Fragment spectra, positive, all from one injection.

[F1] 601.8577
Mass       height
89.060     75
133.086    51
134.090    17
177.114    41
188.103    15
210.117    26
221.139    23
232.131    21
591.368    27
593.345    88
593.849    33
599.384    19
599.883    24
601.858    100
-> Low-mass fragments fit 89.060 C4H9O2+. Formula: undetermined. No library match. It comes off at 3.6 min.

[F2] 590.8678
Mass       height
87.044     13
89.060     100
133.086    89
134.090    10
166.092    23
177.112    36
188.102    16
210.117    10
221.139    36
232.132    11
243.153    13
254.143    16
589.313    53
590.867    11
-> Low-mass fragments fit 89.060 C4H9O2+, 87.044 C4H7O2+. Formula: undetermined. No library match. It comes off at 3.6 min.

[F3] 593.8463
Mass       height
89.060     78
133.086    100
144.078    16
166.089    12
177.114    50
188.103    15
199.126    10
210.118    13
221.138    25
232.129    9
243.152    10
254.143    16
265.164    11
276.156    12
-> Low-mass fragments fit 89.060 C4H9O2+. Formula: undetermined. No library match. It comes off at 3.6 min.

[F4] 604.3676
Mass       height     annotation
87.044     14         C4H7O2+
89.059     63         C4H9O2+
131.070    15         C6H11O3+
133.087    100        C6H13O3+
155.099    17
177.113    65         C8H17O4+
199.125    17
221.138    44         C10H21O5+
243.154    19
265.169    18         C15H23NO3+•
301.184    11         C22H23N+•
309.197    11
593.344    13
601.863    17
-> Ion formula C30H54NO11+; adduct and structure open. A better scan would help confirm this. (p = 0.93). It comes off at 3.6 min.

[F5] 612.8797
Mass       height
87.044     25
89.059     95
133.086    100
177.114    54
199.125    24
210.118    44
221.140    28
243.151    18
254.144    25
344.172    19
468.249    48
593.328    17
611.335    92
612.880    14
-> Low-mass fragments fit 89.059 C4H9O2+, 87.044 C4H7O2+. Formula: undetermined. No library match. It comes off at 3.6 min.

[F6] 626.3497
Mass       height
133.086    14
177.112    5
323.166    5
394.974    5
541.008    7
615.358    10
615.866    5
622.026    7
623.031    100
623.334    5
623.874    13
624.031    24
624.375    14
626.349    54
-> Best ion formula, uncertain: C30H53NNaO11+. Another ion of the same compound would help confirm this. Some main peaks are unassigned, so the spectrum may be mixed. It comes off at 3.6 min.

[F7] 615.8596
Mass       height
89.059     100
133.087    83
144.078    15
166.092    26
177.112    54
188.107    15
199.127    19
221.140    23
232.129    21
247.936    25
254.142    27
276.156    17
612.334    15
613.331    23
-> Low-mass fragments fit 133.087 C6H13O3+, 89.059 C4H9O2+. Formula: undetermined. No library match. It comes off at 3.6 min.

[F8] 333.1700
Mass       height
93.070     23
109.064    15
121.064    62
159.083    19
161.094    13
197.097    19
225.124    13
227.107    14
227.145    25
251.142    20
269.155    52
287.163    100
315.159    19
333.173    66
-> Losses from the precursor: H2O to 315.159, CH2O2 to 287.163, CH2O2 + H2O to 269.155. Low-mass fragments fit 93.070 C7H9+. Formula: undetermined. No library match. It comes off at 3.6 min.

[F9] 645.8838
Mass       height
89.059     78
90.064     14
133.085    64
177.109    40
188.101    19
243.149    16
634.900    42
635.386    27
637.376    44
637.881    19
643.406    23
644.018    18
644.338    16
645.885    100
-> Low-mass fragments fit 89.059 C4H9O2+. Formula: undetermined. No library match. It comes off at 3.7 min.

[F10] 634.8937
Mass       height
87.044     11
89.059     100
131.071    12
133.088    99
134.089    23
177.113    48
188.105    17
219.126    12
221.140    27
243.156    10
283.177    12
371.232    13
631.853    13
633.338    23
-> Low-mass fragments fit 131.071 C6H11O3+, 89.059 C4H9O2+, 87.044 C4H7O2+. Formula: undetermined. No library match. It comes off at 3.7 min.

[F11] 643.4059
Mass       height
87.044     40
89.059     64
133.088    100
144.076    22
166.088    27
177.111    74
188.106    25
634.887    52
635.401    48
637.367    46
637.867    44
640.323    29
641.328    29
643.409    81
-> Best ion formula, uncertain: C34H59O11+. A better scan would help confirm this. Some main peaks are unassigned, so the spectrum may be mixed. It comes off at 3.7 min.

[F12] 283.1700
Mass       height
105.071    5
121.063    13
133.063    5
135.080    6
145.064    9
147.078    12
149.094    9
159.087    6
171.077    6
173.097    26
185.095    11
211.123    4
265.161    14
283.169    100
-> Ion formula C19H23O2+; adduct and structure open. It comes off at 3.7 min.

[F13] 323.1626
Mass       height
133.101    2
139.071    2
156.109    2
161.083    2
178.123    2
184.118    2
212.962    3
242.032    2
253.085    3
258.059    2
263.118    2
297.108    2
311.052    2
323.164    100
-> Ion formula C19H24NaO3+; adduct and structure open. Another ion of the same compound would help confirm this. It comes off at 3.7 min.

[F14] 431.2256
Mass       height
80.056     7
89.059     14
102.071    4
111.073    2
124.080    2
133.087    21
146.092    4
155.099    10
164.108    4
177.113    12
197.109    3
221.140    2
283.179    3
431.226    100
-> Best ion formula, uncertain: C19H36NaO9+. Another ion of the same compound would help confirm this. It comes off at 3.7 min.

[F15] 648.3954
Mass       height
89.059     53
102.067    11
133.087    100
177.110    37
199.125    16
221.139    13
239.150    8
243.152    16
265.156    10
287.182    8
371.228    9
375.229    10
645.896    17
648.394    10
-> Best ion formula, uncertain: C32H58NO12+. A better scan would help confirm this. It comes off at 3.7 min.

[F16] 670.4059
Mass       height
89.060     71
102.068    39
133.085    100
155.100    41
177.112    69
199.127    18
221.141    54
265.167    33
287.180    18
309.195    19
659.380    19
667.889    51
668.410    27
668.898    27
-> Low-mass fragments fit 89.060 C4H9O2+. Formula: undetermined. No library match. It comes off at 3.7 min.

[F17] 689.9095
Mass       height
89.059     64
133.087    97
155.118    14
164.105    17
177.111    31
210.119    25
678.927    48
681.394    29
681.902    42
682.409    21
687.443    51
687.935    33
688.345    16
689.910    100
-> Low-mass fragments fit 133.087 C6H13O3+, 89.059 C4H9O2+. Formula: undetermined. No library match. It comes off at 3.7 min.

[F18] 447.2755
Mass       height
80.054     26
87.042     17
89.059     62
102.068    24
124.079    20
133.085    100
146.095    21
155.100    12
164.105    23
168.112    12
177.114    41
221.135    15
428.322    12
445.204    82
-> Best ion formula, uncertain: C26H39O6+. A better scan would help confirm this. It comes off at 3.7 min.

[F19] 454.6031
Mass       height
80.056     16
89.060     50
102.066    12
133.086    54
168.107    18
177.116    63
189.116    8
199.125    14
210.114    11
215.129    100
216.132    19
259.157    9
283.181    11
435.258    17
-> Low-mass fragments fit 133.086 C6H13O3+, 89.060 C4H9O2+. Formula: undetermined. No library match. It comes off at 3.7 min.

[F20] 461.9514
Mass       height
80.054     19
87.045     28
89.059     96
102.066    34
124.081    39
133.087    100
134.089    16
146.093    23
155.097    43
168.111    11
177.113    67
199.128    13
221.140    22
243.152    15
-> Low-mass fragments fit 133.087 C6H13O3+, 102.066 C3H8N3O+, 89.059 C4H9O2+. Formula: undetermined. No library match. It comes off at 3.7 min.

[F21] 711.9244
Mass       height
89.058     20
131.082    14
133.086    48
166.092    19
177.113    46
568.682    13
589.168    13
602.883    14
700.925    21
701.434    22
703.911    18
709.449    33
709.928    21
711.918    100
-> Low-mass fragments fit 133.086 C6H13O3+. Formula: undetermined. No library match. It comes off at 3.7 min.

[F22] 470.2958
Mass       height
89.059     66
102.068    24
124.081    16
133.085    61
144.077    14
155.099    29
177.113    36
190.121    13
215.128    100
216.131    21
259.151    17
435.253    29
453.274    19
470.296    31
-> Ion formula C21H44NO10+; adduct and structure open. A better scan would help confirm this. It comes off at 3.7 min.

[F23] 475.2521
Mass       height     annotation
80.054     3
87.045     7          C4H7O2+
89.059     35         C4H9O2+
102.068    14
124.081    9
133.086    21         C6H13O3+
144.077    4
155.103    7
166.090    6
177.112    15         C8H17O4+
199.126    4
221.138    6          C10H21O5+
222.143    4
475.252    100        C21H40NaO10+ (precursor)
-> Best ion formula, uncertain: C21H40NaO10+. Another ion of the same compound would help confirm this. (p = 0.73). It comes off at 3.7 min.

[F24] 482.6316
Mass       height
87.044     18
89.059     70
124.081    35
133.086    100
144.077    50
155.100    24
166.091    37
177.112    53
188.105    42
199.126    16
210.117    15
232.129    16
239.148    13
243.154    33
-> Low-mass fragments fit 89.059 C4H9O2+, 87.044 C4H7O2+. Formula: undetermined. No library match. It comes off at 3.8 min.

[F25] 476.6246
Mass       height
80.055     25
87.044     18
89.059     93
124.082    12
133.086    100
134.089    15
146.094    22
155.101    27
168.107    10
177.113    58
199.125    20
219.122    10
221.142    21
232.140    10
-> Low-mass fragments fit 133.086 C6H13O3+, 89.059 C4H9O2+, 87.044 C4H7O2+. Formula: undetermined. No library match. It comes off at 3.8 min.

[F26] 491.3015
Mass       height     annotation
80.056     19
87.044     14         C4H7O2+
89.059     70
102.068    23
124.081    22
133.086    100
144.077    16
146.093    12
155.101    36
164.105    12
177.112    30
221.139    15
265.162    10
489.236    54
-> Best ion formula, uncertain: C28H43O7+. Another ion of the same compound would help confirm this. (p = 0.63). It comes off at 3.8 min.

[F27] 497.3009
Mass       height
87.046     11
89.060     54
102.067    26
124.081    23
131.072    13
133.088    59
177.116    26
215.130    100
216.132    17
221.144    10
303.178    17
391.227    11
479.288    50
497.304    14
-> Low-mass fragments fit 89.060 C4H9O2+. Formula: undetermined. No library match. It comes off at 3.8 min.

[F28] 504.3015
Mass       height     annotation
80.053     11
89.059     81         C4H9O2+
102.067    37
124.081    23
133.087    100        C6H13O3+
144.075    10
146.091    16
155.099    42
164.114    10
168.109    20
177.112    58         C8H17O4+
179.113    10
199.127    15
221.139    24         C10H21O5+
-> Best ion formula, uncertain: C21H46NO12+. A better scan would help confirm this. (p = 0.80). It comes off at 3.8 min.

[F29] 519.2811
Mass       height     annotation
80.056     3
89.060     14         C4H9O2+
133.087    22         C6H13O3+
155.102    3
166.090    3
177.112    8          C8H17O4+
188.105    4
199.128    4
210.116    3
221.137    5          C10H21O5+
232.133    6
243.152    3
517.330    3
519.278    100        C25H43O11+ (precursor)
-> Ion formula C25H43O11+; adduct and structure open. A better scan would help confirm this. (p = 0.90). It comes off at 3.8 min.
Structure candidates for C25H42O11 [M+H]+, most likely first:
  O=Cc1ccc(OCCOCCOCCOCCOCCOCCOCCOCCOCCO)cc1, p=0.17
  other, p=0.83

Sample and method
Organism: Homo sapiens
Acquired on: maXis impact HD
Preparation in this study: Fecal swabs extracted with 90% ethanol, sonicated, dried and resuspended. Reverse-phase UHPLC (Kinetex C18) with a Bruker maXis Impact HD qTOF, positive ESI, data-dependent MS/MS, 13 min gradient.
Extract: 90% ethanol-water
Material: stool (fecal swab)
Method: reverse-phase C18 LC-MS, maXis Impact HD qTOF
Data set: American Gut Phase 1 - Metabolomics
